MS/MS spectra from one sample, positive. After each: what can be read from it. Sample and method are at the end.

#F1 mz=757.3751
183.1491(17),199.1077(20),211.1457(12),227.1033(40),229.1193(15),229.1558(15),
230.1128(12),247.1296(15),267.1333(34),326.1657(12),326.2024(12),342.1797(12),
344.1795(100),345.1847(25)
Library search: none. No formula scored well. tR 4.7 min.

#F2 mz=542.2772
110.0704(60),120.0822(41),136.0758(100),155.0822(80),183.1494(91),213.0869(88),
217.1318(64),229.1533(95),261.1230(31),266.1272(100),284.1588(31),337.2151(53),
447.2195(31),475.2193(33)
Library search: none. No formula scored well. tR 4.7 min.

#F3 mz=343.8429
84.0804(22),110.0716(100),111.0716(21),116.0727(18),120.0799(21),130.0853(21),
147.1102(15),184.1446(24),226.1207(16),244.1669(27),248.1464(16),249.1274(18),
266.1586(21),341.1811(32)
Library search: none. No formula scored well. Low-mass fragments fit 84.0804 C5H10N+. Often a marker: 84.0804 (lysine or pipecolate immonium); isomers are possible. tR 4.7 min.

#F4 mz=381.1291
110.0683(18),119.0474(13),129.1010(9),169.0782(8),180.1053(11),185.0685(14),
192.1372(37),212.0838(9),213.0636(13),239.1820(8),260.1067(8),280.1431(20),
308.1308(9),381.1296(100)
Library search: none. No formula scored well. tR 4.8 min.

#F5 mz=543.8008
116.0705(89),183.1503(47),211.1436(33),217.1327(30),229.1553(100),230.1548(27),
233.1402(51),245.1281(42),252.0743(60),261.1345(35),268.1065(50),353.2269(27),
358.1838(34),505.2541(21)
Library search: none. No formula scored well. Low-mass fragments fit 116.0705 C5H10NO2+. tR 4.8 min.

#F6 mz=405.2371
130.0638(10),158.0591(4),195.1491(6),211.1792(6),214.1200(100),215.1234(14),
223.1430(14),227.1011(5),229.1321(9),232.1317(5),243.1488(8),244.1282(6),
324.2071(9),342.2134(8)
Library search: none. Candidate ion formulas, none certain: C22H33N2O5+, score 0.17. tR 4.8 min.

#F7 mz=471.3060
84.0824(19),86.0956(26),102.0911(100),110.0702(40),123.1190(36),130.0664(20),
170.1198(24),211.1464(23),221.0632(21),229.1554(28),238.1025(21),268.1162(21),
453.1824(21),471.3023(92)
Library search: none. No formula scored well. Low-mass fragments fit 86.0956 C5H12N+, 84.0824 C5H10N+. Often a marker: 86.0956 (leucine or isoleucine immonium), 84.0824 (lysine or pipecolate immonium); isomers are possible. tR 4.8 min.

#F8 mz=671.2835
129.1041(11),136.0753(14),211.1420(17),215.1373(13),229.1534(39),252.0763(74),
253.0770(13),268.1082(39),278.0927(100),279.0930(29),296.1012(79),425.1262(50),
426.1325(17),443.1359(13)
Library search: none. No formula scored well. Low-mass fragments fit 129.1041 C6H13N2O+. tR 4.8 min.

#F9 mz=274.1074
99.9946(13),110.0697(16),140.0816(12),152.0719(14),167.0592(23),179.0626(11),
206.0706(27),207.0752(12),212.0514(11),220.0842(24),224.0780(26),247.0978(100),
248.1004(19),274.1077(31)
Tentative composition C16H12N5+. A better scan would help confirm this. tR 4.8 min.

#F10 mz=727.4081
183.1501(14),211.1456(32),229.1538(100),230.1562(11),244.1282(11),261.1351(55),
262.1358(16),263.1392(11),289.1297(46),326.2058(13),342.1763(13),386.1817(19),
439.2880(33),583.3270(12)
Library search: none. No formula scored well. tR 4.9 min.

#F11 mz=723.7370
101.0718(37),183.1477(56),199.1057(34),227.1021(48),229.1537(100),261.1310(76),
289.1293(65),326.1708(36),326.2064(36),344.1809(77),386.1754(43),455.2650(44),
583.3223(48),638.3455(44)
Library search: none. No formula scored well. Low-mass fragments fit 101.0718 C4H9N2O+. tR 4.9 min.

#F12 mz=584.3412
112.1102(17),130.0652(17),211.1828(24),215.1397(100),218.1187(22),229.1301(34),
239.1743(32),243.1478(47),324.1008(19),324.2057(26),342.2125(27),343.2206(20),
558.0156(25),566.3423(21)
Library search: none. No formula scored well. tR 4.9 min.

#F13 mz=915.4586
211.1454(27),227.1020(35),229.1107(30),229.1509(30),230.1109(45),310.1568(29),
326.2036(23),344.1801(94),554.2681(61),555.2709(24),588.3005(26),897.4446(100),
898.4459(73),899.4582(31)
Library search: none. No formula scored well. Mass differences fit H2O to 897.4446. tR 4.9 min.

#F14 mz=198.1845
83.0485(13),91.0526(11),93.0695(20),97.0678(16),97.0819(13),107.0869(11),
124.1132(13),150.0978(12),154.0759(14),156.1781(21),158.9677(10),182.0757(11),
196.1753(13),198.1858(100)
Tentative composition C12H24NO+. tR 4.9 min.

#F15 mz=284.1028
140.0489(15) [C10H6N+],167.0603(100) [C11H7N2+],168.0631(14),185.0709(69) [C11H9N2O+ (loss of C4H5NO2)],186.0739(11),195.0554(10) [C12H7N2O+ (loss of C3H7NO2)],
213.0664(16) [C12H9N2O2+ (loss of C3H5NO)],238.0970(15) [C14H12N3O+ (loss of CH2O2)],239.0992(4)
Tentatively 2-(9H-pyrido[3,4-b]indole-3-carbonylamino)propanoic acid, CC(NC(=O)c1cc2c(cn1)[nH]c1ccccc12)C(=O)O (C15H13N3O3, [M+H]+). Confidence 0.51. tR 4.9 min.
Structure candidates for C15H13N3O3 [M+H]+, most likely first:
  2-(9H-pyrido[3,4-b]indole-3-carbonylamino)propanoic acid, CC(NC(=O)c1cc2c(cn1)[nH]c1ccccc12)C(=O)O (0.51)
  CC(NC(=O)c1nccc2c1[nH]c1ccccc12)C(=O)O (in silico) (0.08)
  other (0.41)

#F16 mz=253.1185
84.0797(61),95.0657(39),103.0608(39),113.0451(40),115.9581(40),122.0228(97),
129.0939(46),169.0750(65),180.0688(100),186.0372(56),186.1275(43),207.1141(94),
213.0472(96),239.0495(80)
Tentative composition C12H17N2O4+. Some main peaks are unassigned, so the spectrum may be mixed. tR 5.0 min.

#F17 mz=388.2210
88.0412(13) [C3H6NO2+],96.0801(22) [C6H10N+],129.1006(15) [C6H13N2O+],130.0649(80) [C9H8N+],131.0689(14),134.0591(17) [C8H8NO+],
144.0665(15) [C6H10NO3+],155.1167(14) [C8H15N2O+],158.0587(44) [C10H8NO+],229.1347(27) [C14H17N2O+],241.1539(100) [C12H21N2O3+],242.1586(25),
255.1728(13),370.2133(29) [C21H28N3O3+ (loss of H2O)]
Tentative composition C21H30N3O4+. A better scan would help confirm this. Confidence 0.72. tR 5.0 min.

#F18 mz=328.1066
115.0374(5),167.0609(18) [C11H7N2+],185.0694(21) [C11H9N2O+],195.0552(8) [C12H7N2O+],214.0663(6),216.0781(5),
281.0926(7),282.1015(100) [C19H12N3+ (loss of CH2O2)],283.1040(20),284.1160(29) [C19H14N3+ (loss of CO2)],285.1151(6),300.1099(9) [C19H14N3O+ (loss of CO)],
310.0965(56) [C20H12N3O+ (loss of H2O)],311.0973(14)
C20H14N3O2+; most likely C20H13N3O2 as [M+H]+. No structure assigned. Confidence 0.83. tR 5.0 min.
Structure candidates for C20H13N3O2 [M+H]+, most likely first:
  1-(1H-indol-3-yl)-9H-pyrido[3,4-b]indole-3-carboxylic acid, O=C(O)c1cc2c([nH]c3ccccc32)c(-c2c[nH]c3ccccc23)n1 (0.45)
  Bisindolylmaleimide, O=C1N=C(O)C(c2c[nH]c3ccccc23)=C1c1c[nH]c2ccccc12 (0.03)
  other (0.52)

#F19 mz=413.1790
110.0717(10) [C5H8N3+],120.0791(8) [C8H10N+],167.0607(21) [C11H7N2+],185.0702(17) [C11H9N2O+],195.0551(16) [C12H7N2O+],213.0650(16) [C12H9N2O2+],
248.1167(11) [C16H14N3+],249.1235(5) [C13H17N2O3+],250.0941(7),252.0753(13) [C14H10N3O2+],266.1281(100) [C16H16N3O+],267.1304(17),
268.1064(16) [C15H14N3O2+],324.1344(9) [C18H18N3O3+ (loss of C3H7NO2)]
[M+H]+ of C21H24N4O5; probably CC(C)C(NC(=O)c1cc2c(cn1)[nH]c1ccccc12)C(=O)NC(C(=O)O)C(C)O or a near isomer. Confidence 0.71. tR 5.1 min.
Structure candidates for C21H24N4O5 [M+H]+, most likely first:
  CC(C)C(NC(=O)c1cc2c(cn1)[nH]c1ccccc12)C(=O)NC(C(=O)O)C(C)O (0.71)
  other (0.29)

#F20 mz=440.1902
110.0707(4) [C5H8N3+],144.0447(5) [C9H6NO+],167.0592(31) [C11H7N2+],185.0723(28) [C11H9N2O+],186.0736(9),195.0555(19) [C12H7N2O+],
213.0662(22) [C12H9N2O2+],214.0667(8),262.1409(7),266.1304(7) [C16H16N3O+],280.1440(100) [C17H18N3O+],281.1470(20),
282.1501(5),308.1373(9)
C22H26N5O5+; most likely C22H25N5O5 as [M+H]+. No structure assigned. Confidence 0.77. tR 5.1 min.
Structure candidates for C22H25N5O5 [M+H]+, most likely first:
  CC(C)CC(NC(=O)c1cc2c(cn1)[nH]c1ccccc12)C(=O)NC(CC(N)=O)C(=O)O (in silico) (0.18)
  other (0.82)

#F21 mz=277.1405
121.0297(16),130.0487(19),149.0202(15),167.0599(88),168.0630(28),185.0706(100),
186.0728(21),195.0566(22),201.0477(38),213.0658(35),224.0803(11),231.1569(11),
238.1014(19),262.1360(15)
Tentative composition C14H22NaO4+. Another ion of the same compound would help confirm this. Some main peaks are unassigned, so the spectrum may be mixed. tR 5.2 min.

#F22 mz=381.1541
105.0337(100) [C7H5O+],106.0371(10),120.0794(5),146.0334(22),163.0607(8) [C6H11O5+],185.0671(5) [C5H13O7+],
186.1034(7),204.1088(3),213.0696(5),214.1027(3),231.1226(21),267.0858(4),
280.1432(8),381.1563(23) [C17H26NaO8+ (precursor)]
Tentative composition C17H26NaO8+. This spectrum alone may not be enough to confirm it. Confidence 0.54. tR 5.2 min.

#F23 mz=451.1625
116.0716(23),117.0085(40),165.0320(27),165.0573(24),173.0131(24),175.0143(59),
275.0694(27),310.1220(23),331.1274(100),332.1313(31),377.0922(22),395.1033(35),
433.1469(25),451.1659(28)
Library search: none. No formula scored well. Mass differences fit C4H8 to 395.1033. Low-mass fragments fit 116.0716 C5H10NO2+. tR 5.2 min.

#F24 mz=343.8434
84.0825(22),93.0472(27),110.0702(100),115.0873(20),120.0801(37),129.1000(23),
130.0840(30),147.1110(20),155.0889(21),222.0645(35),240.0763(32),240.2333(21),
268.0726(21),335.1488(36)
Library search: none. No formula scored well. Low-mass fragments fit 115.0873 C5H11N2O+, 84.0825 C5H10N+. Often a marker: 84.0825 (lysine or pipecolate immonium); isomers are possible. tR 5.3 min.

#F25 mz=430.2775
96.0439(16) [C5H6NO+],98.0594(7) [C5H8NO+],110.0707(7),116.0724(7) [C5H10NO2+],126.0528(14),127.0389(6) [C6H7O3+],
129.1017(5),134.0697(6),138.0550(100) [C7H8NO2+],139.0572(13),144.0648(29) [C6H10NO3+],145.0715(9),
156.0683(6),168.0663(12) [C8H10NO3+]
The ion is C22H40NO7+. A better scan would help confirm this. Confidence 0.97. tR 5.3 min.

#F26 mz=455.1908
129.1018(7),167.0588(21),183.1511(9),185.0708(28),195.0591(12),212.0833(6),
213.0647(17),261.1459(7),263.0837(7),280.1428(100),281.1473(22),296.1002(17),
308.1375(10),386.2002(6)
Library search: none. Candidate ion formulas, none certain: C23H27N4O6+, score 0.09. tR 5.4 min.

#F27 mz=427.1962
167.0598(14) [C11H7N2+],185.0706(17) [C11H9N2O+],186.0728(3),195.0548(9) [C12H7N2O+],212.0820(18) [C12H10N3O+],213.0663(17) [C12H9N2O2+],
214.0697(2),252.0779(2),262.1320(7) [C17H16N3+],268.1060(4),280.1442(100) [C17H18N3O+],281.1457(21),
282.1493(3),308.1369(6)
[M+H]+ of C22H26N4O5; a weak lead is CCC(C)C(NC(=O)c1cc2c(cn1)[nH]c1ccccc12)C(=O)NC(C(=O)O)C(C)O or something close to it. Confidence 0.50. tR 5.4 min.
Structure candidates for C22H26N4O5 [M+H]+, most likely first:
  CC(C)CC(NC(=O)c1cc2c(cn1)[nH]c1ccccc12)C(=O)NC(C(=O)O)C(C)O (0.30)
  CCC(C)C(NC(=O)c1cc2c(cn1)[nH]c1ccccc12)C(=O)NC(C(=O)O)C(C)O (0.29)
  other (0.41)

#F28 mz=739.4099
183.1473(26),188.0469(6),211.1470(12) [C16H19+],212.1513(5),229.1536(100),230.1568(10),
273.1335(23),274.1371(5),301.1280(26),302.1311(9),326.2008(8),398.1809(12),
399.1827(5),439.2932(10)
Tentative composition C37H55N8O8+. Confidence 0.66. tR 5.4 min.

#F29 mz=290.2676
88.0743(31) [C4H10NO+],95.0638(11),106.0882(12) [C4H12NO2+],110.0729(15),133.0828(14),151.1148(10),
176.1154(14),198.1277(13),229.1449(10),233.0835(10),242.2464(100) [C15H32NO+ (loss of CH4O2)],243.2512(10),
248.0892(9),290.2688(27) [C16H36NO3+ (precursor)]
Tentative composition C16H36NO3+. A better scan would help confirm this. Confidence 0.84. tR 5.4 min.

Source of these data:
Source given for the study: environmental samples
Mass spectrometer: maXis
Preparation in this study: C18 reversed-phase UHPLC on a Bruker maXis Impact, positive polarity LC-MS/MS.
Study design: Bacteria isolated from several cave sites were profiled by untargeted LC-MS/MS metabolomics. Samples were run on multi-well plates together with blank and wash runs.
Material: bacterial isolate
Setting: cave
Data set: Cave Bacteria Metabolic Profiling
